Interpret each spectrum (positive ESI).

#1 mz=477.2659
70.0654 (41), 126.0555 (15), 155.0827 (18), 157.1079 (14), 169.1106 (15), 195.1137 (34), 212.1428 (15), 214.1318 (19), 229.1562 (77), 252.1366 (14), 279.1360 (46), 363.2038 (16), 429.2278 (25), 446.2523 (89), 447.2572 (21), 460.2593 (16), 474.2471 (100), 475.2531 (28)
Low-mass fragments fit 70.0654 C4H8N+. No formula scored well. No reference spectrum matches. Retention 3.4 min.

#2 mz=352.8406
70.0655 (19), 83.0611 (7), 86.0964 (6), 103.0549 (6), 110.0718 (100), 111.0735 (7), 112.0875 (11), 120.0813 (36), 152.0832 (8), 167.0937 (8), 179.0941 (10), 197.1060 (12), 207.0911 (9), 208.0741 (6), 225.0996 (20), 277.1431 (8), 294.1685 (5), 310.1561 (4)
Low-mass fragments fit 120.0813 C8H10N+, 103.0549 C8H7+, 86.0964 C5H12N+, 83.0611 C4H7N2+, 70.0655 C4H8N+. No formula scored well. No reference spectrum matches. Retention 3.4 min.

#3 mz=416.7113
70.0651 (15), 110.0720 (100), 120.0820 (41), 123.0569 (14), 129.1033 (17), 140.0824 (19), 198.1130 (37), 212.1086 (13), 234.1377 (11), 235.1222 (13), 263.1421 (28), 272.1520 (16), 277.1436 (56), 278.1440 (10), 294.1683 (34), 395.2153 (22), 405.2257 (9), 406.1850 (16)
Low-mass fragments fit 120.0820 C8H10N+, 70.0651 C4H8N+. No formula scored well. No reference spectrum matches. Retention 3.4 min.

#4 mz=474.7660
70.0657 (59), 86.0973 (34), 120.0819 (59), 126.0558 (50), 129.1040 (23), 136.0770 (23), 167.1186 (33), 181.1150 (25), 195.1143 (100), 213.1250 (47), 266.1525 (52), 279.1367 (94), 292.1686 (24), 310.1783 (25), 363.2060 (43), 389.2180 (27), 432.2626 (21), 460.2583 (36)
Low-mass fragments fit 136.0770 C8H10NO+, 129.1040 C6H13N2O+, 120.0819 C8H10N+, 86.0973 C5H12N+, 70.0657 C4H8N+. No formula scored well. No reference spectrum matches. Retention 3.4 min.

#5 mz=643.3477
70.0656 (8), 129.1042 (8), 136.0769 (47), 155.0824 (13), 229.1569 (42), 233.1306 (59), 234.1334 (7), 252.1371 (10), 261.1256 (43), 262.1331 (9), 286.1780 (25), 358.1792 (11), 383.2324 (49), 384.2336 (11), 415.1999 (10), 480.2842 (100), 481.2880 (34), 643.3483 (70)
Tentative composition C27H56NaO15+. This ion alone may not settle the call. Retention 3.4 min.

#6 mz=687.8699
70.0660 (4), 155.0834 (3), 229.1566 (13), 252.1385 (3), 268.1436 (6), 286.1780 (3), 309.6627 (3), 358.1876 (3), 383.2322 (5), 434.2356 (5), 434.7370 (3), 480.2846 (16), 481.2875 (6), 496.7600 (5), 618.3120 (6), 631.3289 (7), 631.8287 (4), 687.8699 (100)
Low-mass fragments fit 70.0660 C4H8N+. No formula scored well. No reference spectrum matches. Retention 3.4 min.

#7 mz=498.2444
70.0655 (42, C4H8N+), 110.0728 (66), 120.0826 (100), 136.0768 (79, C8H10NO+), 165.0567 (54), 177.1051 (30), 182.0855 (26), 195.1147 (41, C10H15N2O2+), 198.1132 (49, C10H16NO3+), 212.1122 (50), 217.1364 (33), 272.1499 (46), 277.1449 (58), 294.1709 (61), 320.1753 (32), 334.1719 (41, C12H24N5O6+), 395.2191 (30, C16H27N8O4+), 423.2138 (67, C17H27N8O5+)
Tentative composition C19H32N9O7+. Retention 3.5 min.
Candidates for C19H31N9O7 [M+H]+, with the chance of each: N=C(N)NCCCC(NC(=O)C(N)Cc1cnc[nH]1)C(=O)NC(CCC(=O)O)C(=O)NCC(=O)O (in silico), p=0.17 | something else, p=0.83

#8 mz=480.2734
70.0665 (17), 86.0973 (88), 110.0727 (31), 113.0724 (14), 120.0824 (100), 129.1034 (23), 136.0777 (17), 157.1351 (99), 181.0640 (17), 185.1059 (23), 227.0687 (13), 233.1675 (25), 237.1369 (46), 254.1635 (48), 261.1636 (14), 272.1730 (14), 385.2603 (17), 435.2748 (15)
Low-mass fragments fit 157.1351 C8H17N2O+, 129.1034 C6H13N2O+, 120.0824 C8H10N+, 113.0724 C5H9N2O+, 86.0973 C5H12N+, 70.0665 C4H8N+. No formula scored well. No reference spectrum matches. Retention 3.6 min.

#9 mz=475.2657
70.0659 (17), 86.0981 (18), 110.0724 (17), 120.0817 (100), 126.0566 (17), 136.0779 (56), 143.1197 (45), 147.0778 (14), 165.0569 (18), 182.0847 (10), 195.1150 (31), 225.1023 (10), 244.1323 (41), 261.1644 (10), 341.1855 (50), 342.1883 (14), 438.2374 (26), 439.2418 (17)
Low-mass fragments fit 143.1197 C7H15N2O+, 126.0566 C6H8NO2+, 120.0817 C8H10N+, 70.0659 C4H8N+. No formula scored well. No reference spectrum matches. Retention 3.6 min.

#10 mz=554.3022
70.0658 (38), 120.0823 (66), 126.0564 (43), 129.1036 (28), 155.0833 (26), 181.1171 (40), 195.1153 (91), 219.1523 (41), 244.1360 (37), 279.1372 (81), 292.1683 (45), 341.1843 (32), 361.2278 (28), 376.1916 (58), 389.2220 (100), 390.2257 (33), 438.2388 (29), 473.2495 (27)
Low-mass fragments fit 129.1036 C6H13N2O+, 126.0564 C6H8NO2+, 120.0823 C8H10N+, 70.0658 C4H8N+. No formula scored well. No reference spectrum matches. Retention 3.7 min.

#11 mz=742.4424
183.1521 (34), 187.1107 (12), 211.1471 (100), 212.1495 (11), 213.1616 (14, C11H21N2O2+), 215.1058 (12), 282.2216 (12, C20H28N+), 310.2162 (87), 311.2197 (19), 312.1595 (41), 423.3012 (21), 425.2452 (52), 426.2469 (14), 524.3133 (40, C25H42N5O7+), 525.3163 (13), 528.3435 (40), 529.3480 (12), 637.3983 (13, C31H53N6O8+)
Ion C34H60N7O11+, likely [M+H]+ of C34H59N7O11; structure open. This scan alone may not settle the call. Retention 3.7 min.

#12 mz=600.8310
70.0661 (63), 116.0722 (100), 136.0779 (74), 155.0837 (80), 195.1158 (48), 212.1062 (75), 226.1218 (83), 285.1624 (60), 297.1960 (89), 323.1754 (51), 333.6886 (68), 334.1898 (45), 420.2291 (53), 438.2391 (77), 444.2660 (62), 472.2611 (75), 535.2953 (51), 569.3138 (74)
Low-mass fragments fit 116.0722 C5H10NO2+, 70.0661 C4H8N+. No formula scored well. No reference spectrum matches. Retention 3.8 min.

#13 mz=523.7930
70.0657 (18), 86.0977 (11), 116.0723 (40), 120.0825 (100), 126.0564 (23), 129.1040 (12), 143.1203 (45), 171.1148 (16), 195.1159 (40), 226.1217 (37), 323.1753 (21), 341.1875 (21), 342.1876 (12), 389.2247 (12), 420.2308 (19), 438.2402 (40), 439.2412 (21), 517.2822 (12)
Low-mass fragments fit 129.1040 C6H13N2O+, 126.0564 C6H8NO2+, 120.0825 C8H10N+, 116.0723 C5H10NO2+, 86.0977 C5H12N+, 70.0657 C4H8N+. No formula scored well. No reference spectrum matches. Retention 3.8 min.

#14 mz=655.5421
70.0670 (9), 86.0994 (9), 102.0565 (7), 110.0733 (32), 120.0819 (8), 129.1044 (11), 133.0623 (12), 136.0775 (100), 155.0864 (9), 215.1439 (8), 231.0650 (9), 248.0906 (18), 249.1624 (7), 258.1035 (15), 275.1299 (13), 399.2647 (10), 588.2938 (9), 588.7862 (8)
Low-mass fragments fit 155.0864 C12H11+, 136.0775 C8H10NO+, 120.0819 C8H10N+, 102.0565 C4H8NO2+. Ranked ion formulas (unconfirmed): C41H71N2O4+, score 0.09. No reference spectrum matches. Retention 3.9 min.

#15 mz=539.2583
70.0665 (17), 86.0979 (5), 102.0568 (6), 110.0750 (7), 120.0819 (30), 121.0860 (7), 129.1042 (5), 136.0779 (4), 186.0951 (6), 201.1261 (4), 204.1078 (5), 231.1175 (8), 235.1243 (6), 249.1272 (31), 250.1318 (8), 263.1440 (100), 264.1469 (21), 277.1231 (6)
Low-mass fragments fit 120.0819 C8H10N+, 70.0665 C4H8N+. No formula scored well. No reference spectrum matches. Retention 4.0 min.

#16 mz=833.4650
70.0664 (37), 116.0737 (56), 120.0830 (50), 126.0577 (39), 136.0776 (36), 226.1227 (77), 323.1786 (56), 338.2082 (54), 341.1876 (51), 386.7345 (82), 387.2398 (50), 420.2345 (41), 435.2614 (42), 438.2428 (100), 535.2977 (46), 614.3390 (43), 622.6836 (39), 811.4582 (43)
Low-mass fragments fit 70.0664 C4H8N+. No formula scored well. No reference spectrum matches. Retention 4.0 min.

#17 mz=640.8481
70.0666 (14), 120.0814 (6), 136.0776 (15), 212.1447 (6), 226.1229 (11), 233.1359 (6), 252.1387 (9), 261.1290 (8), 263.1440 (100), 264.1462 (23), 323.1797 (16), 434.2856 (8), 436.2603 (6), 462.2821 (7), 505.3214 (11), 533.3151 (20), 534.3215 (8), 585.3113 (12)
Low-mass fragments fit 120.0814 C8H10N+, 70.0666 C4H8N+. No formula scored well. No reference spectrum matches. Retention 4.1 min.

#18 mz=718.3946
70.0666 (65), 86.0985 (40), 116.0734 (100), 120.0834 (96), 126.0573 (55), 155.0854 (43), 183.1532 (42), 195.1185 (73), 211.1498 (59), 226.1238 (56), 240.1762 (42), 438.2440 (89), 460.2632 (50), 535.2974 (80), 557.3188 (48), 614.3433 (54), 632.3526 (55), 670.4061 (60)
Low-mass fragments fit 70.0666 C4H8N+. No formula scored well. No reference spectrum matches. Retention 4.1 min.

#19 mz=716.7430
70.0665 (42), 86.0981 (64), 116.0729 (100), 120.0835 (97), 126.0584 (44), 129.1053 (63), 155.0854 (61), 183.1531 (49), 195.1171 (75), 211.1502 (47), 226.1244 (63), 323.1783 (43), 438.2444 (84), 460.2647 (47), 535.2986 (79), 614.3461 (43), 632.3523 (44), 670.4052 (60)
Low-mass fragments fit 86.0981 C5H12N+, 70.0665 C4H8N+. No formula scored well. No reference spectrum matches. Retention 4.1 min.

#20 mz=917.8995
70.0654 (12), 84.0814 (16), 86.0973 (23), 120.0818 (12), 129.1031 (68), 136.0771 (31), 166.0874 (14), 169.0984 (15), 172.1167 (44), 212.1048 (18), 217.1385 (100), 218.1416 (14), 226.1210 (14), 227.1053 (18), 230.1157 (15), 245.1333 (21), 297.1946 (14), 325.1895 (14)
Low-mass fragments fit 136.0771 C8H10NO+, 120.0818 C8H10N+, 86.0973 C5H12N+, 84.0814 C5H10N+, 70.0654 C4H8N+. No formula scored well. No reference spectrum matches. Retention 4.2 min.

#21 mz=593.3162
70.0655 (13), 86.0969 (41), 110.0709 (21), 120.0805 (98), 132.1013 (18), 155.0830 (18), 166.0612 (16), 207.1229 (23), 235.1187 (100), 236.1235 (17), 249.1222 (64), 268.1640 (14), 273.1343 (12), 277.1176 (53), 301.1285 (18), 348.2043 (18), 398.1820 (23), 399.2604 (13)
Low-mass fragments fit 86.0969 C5H12N+, 70.0655 C4H8N+. No formula scored well. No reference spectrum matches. Retention 4.2 min.

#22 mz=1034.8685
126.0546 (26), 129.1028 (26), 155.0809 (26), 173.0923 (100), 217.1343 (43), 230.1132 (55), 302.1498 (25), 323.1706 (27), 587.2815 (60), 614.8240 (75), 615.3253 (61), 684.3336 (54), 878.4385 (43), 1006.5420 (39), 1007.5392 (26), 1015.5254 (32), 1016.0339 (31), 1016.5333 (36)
No formula scored well. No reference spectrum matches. Retention 4.3 min.

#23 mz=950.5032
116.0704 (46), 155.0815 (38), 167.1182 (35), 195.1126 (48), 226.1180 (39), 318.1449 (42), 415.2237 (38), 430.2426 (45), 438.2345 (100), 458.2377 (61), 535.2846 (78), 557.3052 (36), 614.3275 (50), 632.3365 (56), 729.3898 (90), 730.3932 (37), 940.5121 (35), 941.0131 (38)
Low-mass fragments fit 116.0704 C5H10NO2+. No formula scored well. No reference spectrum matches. Retention 4.3 min.

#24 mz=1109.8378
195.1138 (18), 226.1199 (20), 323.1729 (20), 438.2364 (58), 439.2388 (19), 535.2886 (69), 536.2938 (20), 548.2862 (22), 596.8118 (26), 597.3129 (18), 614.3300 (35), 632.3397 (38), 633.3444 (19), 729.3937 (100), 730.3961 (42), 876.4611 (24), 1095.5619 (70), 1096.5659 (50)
No formula scored well. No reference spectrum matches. Retention 4.4 min.

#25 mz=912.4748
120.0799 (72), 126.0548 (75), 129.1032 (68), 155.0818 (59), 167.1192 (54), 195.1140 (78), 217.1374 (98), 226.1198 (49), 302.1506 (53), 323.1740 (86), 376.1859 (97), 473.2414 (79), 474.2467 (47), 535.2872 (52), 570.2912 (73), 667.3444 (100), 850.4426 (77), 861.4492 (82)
No formula scored well. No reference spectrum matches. Retention 4.5 min.

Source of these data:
Sample origin: Homo sapiens
MS platform: maXis
Preparation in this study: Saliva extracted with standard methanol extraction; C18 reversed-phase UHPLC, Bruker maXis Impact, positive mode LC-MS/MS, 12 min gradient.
Sample metadata: method: Vials; extract: methanol; material: saliva; time: time point 1; treatment: before tooth brushing
Data set: SEED - Saliva Metabolomics
